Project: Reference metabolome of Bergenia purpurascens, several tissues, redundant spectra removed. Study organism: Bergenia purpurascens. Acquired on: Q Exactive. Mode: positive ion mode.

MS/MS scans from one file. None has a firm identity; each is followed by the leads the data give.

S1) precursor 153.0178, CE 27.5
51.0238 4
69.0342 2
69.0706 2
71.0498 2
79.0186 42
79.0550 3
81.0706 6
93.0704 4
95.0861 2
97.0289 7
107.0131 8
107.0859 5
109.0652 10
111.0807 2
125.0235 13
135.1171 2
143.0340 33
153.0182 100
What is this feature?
[M+H-H2O]+ of C7H6O5, probably Gallic acid, O=C(O)c1cc(O)c(O)c(O)c1.
Peak formulas, by exact mass: 153.0182 C7H5O4+ precursor; 125.0235 C6H5O3+ (CO lost); 97.0289 C5H5O2+ (C2O2 lost); 79.0186 C5H3O+ (C2H2O3 lost); 69.0342 C4H5O+ (C3O3 lost); 51.0238 C4H3+
Candidates for C7H6O5 [M+H-H2O]+, with the chance of each: Gallic acid, O=C(O)c1cc(O)c(O)c(O)c1: 76%; something else: 24%

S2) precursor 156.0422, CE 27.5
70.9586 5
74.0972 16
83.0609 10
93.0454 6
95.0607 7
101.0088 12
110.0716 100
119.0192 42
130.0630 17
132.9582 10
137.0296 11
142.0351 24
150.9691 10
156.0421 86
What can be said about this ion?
Small ions: 93.0454 C5H5N2+. No confident formula. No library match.

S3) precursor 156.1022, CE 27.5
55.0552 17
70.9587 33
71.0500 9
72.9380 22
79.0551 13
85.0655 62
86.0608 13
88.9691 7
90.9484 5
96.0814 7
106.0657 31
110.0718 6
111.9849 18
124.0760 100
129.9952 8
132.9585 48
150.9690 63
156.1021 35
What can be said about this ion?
Likely formula C8H13NO2 ([M+H]+, ion C8H14NO2+).
Peak formulas, by exact mass: 156.1021 C8H14NO2+ precursor; 124.0760 C7H10NO+ (CH4O lost); 106.0657 C7H8N+ (CH6O2 lost); 96.0814 C6H10N+ (C2H4O2 lost); 86.0608 C4H8NO+ (C4H6O lost); 85.0655 C5H9O+ (C3H5NO lost); 79.0551 C6H7+ (C2H7NO2 lost); 71.0500 C4H7O+ (C4H7NO lost); 55.0552 C4H7+

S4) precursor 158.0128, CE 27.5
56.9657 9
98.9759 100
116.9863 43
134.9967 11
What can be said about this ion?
Probably not a sample metabolite as such: calcium adduct ion, CaC4H8NO3+.

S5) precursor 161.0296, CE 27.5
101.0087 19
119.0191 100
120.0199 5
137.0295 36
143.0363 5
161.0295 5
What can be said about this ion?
Probably not a sample metabolite as such: magnesium adduct ion, MgC4H9O5+.

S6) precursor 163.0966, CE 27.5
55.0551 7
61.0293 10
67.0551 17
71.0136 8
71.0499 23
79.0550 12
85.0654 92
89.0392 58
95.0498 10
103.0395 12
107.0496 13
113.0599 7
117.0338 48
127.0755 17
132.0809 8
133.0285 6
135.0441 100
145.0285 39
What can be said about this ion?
Likely formula C7H14O4 ([M+H]+, ion C7H15O4+).

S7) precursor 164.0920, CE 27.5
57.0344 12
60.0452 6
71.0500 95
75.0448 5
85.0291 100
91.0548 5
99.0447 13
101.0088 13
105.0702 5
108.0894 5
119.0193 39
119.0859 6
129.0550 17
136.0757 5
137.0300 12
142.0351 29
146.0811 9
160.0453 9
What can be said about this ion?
Tentative composition C6H14NO4+. This spectrum alone may not be enough to confirm it.
Peak formulas, by exact mass: 146.0811 C6H12NO3+ (H2O lost); 129.0550 C6H9O3+ (H2O + NH3 lost); 99.0447 C5H7O2+ (CH7NO2 lost); 85.0291 C4H5O2+ (C2H9NO2 lost); 75.0448 C3H7O2+ (C3H7NO2 lost); 71.0500 C4H7O+ (C2H7NO3 lost); 60.0452 C2H6NO+; 57.0344 C3H5O+

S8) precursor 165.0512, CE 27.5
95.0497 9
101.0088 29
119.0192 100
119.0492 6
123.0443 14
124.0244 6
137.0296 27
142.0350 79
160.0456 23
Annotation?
Probably not a sample metabolite as such: magnesium adduct ion, MgC6H9N2O2+.

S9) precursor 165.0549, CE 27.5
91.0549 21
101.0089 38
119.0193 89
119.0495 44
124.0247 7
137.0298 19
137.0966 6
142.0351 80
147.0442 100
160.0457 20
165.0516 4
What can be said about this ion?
Tentative composition C9H9O3+. This spectrum alone may not be enough to confirm it. Much of the strong signal is not assigned to this ion.

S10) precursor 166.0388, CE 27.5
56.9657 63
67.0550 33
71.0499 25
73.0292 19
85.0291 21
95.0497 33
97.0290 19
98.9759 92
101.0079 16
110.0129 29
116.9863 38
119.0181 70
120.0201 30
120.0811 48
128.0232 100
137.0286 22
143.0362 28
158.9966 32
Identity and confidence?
Small ions: 97.0290 C5H5O2+. No confident formula. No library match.

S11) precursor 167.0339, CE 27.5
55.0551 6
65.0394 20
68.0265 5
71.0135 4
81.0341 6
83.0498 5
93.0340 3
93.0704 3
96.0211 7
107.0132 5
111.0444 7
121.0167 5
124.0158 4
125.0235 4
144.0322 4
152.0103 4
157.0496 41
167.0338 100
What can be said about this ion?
Ion formula C8H7O4+; adduct and structure open.
Peak formulas, by exact mass: 167.0338 C8H7O4+ precursor; 125.0235 C6H5O3+ (C2H2O lost); 111.0444 C6H7O2+ (C2O2 lost); 96.0211 C5H4O2+•; 93.0340 C6H5O+ (C2H2O3 lost); 83.0498 C5H7O+ (C3O3 lost); 81.0341 C5H5O+ (C3H2O3 lost); 71.0135 C3H3O2+ (C5H4O2 lost); 65.0394 C5H5+

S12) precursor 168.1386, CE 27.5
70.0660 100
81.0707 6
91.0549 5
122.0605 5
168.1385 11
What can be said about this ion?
Tentative composition C10H18NO+. This spectrum alone may not be enough to confirm it.
Peak formulas, by exact mass: 168.1385 C10H18NO+ precursor; 91.0549 C7H7+ (C3H11NO lost); 81.0707 C6H9+ (C4H9NO lost); 70.0660 C4H8N+ (C6H10O lost)

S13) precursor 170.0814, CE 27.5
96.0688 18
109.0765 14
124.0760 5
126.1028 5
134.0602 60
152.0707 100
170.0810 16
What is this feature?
[M+H]+ of C8H11NO3, probably pyridoxine, Cc1ncc(CO)c(CO)c1O. Likely class: Pyridines and derivatives.
Peak formulas, by exact mass: 170.0810 C8H12NO3+ precursor; 152.0707 C8H10NO2+ (H2O lost); 134.0602 C8H8NO+ (2 H2O lost); 124.0760 C7H10NO+ (CH2O2 lost)
Candidates for C8H11NO3 [M+H]+, with the chance of each: pyridoxine, Cc1ncc(CO)c(CO)c1O: 77%; something else: 23%

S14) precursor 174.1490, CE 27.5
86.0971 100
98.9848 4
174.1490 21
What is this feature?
Tentatively ethyl 3-(butylamino)propanoate, CCCCNCCC(=O)OCC (C9H19NO2, [M+H]+).
Peak formulas, by exact mass: 174.1490 C9H20NO2+ precursor; 86.0971 C5H12N+ (C4H8O2 lost)
Candidates for C9H19NO2 [M+H]+, with the chance of each: ethyl 3-(butylamino)propanoate, CCCCNCCC(=O)OCC: 64%; something else: 36%

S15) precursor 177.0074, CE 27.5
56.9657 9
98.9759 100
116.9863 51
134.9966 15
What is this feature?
Probably not a sample metabolite as such: calcium adduct ion, CaC4H9O5+.

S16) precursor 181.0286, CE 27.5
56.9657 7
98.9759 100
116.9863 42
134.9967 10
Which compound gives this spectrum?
Likely inorganic or metal-containing ion.

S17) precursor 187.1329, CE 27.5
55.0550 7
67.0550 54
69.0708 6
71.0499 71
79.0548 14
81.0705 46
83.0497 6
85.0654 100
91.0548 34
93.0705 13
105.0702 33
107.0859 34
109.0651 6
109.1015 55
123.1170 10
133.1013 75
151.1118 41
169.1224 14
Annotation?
Likely formula C10H18O3 ([M+H]+, ion C10H19O3+).
Peak formulas, by exact mass: 169.1224 C10H17O2+ (H2O lost); 151.1118 C10H15O+ (2 H2O lost); 133.1013 C10H13+ (3 H2O lost); 123.1170 C9H15+ (CH2O2 + H2O lost); 109.1015 C8H13+ (C2H6O3 lost); 109.0651 C7H9O+ (C3H10O2 lost); 107.0859 C8H11+ (C2H8O3 lost); 105.0702 C8H9+ (C2H10O3 lost); 93.0705 C7H9+ (C3H10O3 lost); 91.0548 C7H7+ (C3H12O3 lost); 85.0654 C5H9O+; 83.0497 C5H7O+; 81.0705 C6H9+; 79.0548 C6H7+; 71.0499 C4H7O+; 69.0708 C5H9+; 67.0550 C5H7+; 55.0550 C4H7+

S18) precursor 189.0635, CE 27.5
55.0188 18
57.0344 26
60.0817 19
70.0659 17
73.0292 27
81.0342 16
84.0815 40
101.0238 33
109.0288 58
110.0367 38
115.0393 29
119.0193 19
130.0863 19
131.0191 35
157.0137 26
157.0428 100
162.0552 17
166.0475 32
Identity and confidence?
Small ions: 115.0393 C5H7O3+, 109.0288 C6H5O2+. No confident formula. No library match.

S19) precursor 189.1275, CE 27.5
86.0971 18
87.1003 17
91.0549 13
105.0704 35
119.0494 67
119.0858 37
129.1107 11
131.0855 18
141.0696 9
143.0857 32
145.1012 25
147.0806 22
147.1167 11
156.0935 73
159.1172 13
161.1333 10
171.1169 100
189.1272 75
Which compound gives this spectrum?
Neutral losses: H2O to 171.1169, CH2O to 159.1172, C3H6 to 147.0806, C2H6O to 143.0857. Small ions: 171.1169 C13H15+, 159.1172 C12H15+, 147.1167 C11H15+, 145.1012 C11H13+, 143.0857 C11H11+, 131.0855 C10H11+, 119.0858 C9H11+, 105.0704 C8H9+. No confident formula. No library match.

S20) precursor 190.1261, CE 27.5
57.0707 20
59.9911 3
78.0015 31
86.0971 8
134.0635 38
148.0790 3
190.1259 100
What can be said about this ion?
Likely formula C9H19NOS ([M+H]+, ion C9H20NOS+).
Peak formulas, by exact mass: 190.1259 C9H20NOS+ precursor; 148.0790 C6H14NOS+ (C3H6 lost); 134.0635 C5H12NOS+ (C4H8 lost); 86.0971 C5H12N+; 78.0015 CH4NOS+; 59.9911 CH2NS+; 57.0707 C4H9+

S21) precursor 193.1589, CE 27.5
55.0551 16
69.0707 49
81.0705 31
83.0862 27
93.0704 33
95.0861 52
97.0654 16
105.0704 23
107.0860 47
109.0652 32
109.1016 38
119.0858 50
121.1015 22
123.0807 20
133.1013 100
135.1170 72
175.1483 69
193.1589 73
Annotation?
Likely formula C13H20O ([M+H]+, ion C13H21O+).
Peak formulas, by exact mass: 193.1589 C13H21O+ precursor; 175.1483 C13H19+ (H2O lost); 135.1170 C10H15+ (C3H6O lost); 133.1013 C10H13+ (C3H8O lost); 123.0807 C8H11O+ (C5H10 lost); 121.1015 C9H13+ (C4H8O lost); 119.0858 C9H11+ (C4H10O lost); 109.1016 C8H13+ (C5H8O lost); 109.0652 C7H9O+ (C6H12 lost); 107.0860 C8H11+ (C5H10O lost); 105.0704 C8H9+ (C5H12O lost); 97.0654 C6H9O+ (C7H12 lost); 95.0861 C7H11+ (C6H10O lost); 93.0704 C7H9+; 83.0862 C6H11+; 81.0705 C6H9+; 69.0707 C5H9+; 55.0551 C4H7+
Candidates for C13H20O [M+H]+, with the chance of each: Ionone, CC(=O)C=CC1C(C)=CCCC1(C)C: 9%; 1-(3-methyl-6-prop-1-en-2-ylcyclohex-2-en-1-yl)propan-2-one, C=C(C)C1CCC(C)=CC1CC(C)=O: 5%; pseudoionone, CC(=O)C=CC=C(C)CCC=C(C)C: 4%; something else: 82%

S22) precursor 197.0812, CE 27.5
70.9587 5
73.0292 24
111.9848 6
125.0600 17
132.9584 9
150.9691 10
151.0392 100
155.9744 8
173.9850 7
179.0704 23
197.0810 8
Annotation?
Tentatively beta-Hydroxypropiovanillone, COc1cc(C(=O)CCO)ccc1O (C10H12O4, [M+H]+). Likely class: Organooxygen compounds.
Peak formulas, by exact mass: 197.0810 C10H13O4+ precursor; 179.0704 C10H11O3+ (H2O lost); 151.0392 C8H7O3+ (C2H6O lost); 125.0600 C7H9O2+ (C3H4O2 lost); 73.0292 C3H5O2+
Candidates for C10H12O4 [M+H]+, with the chance of each: beta-Hydroxypropiovanillone, COc1cc(C(=O)CCO)ccc1O: 62%; something else: 38%

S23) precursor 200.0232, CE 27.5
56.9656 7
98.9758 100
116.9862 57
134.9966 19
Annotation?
Likely inorganic or metal-containing ion.

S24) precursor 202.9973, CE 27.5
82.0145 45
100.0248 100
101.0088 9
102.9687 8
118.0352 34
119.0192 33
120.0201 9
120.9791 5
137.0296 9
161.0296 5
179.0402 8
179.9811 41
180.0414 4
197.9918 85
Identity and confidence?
Probably not a sample metabolite as such: magnesium adduct ion, MgC4H7N2O4S+.

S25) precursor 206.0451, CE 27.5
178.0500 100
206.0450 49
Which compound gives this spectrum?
Tentatively xanthurenic acid, O=C(O)c1cc(O)c2cccc(O)c2n1 (C10H7NO4, [M+H]+).
Peak formulas, by exact mass: 206.0450 C10H8NO4+ precursor; 178.0500 C9H8NO3+ (CO lost)
Candidates for C10H7NO4 [M+H]+, with the chance of each: xanthurenic acid, O=C(O)c1cc(O)c2cccc(O)c2n1: 66%; something else: 34%
